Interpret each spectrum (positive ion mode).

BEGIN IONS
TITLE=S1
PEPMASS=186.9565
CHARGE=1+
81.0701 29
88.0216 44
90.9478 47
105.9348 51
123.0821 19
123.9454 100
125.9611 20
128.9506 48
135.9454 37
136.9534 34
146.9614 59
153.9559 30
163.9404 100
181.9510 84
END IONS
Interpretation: Reads as inorganic or metal-containing ion. Confidence 0.80. It comes off at 89 s.

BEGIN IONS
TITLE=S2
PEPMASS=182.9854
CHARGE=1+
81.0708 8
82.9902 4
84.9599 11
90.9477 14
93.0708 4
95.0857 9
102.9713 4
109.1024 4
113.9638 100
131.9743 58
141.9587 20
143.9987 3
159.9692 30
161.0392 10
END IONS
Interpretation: Reads as inorganic or metal-containing ion. Confidence 0.80. It comes off at 122 s.

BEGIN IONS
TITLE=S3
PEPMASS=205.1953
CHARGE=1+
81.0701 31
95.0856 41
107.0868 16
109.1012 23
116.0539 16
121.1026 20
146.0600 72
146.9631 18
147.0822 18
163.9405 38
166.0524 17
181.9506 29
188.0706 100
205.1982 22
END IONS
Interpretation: Composition C15H25+; not identified further. This scan alone may not settle the call. Much of the strong signal is not assigned to this ion. It comes off at 124 s.

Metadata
The study covers: Homo sapiens, Propionibacterium acnes
Instrument: Q Exactive
Preparation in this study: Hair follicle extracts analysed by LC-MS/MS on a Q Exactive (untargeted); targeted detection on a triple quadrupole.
Sample: material: hair follicle extract
Project: hair follicles propimycin detection
Accession: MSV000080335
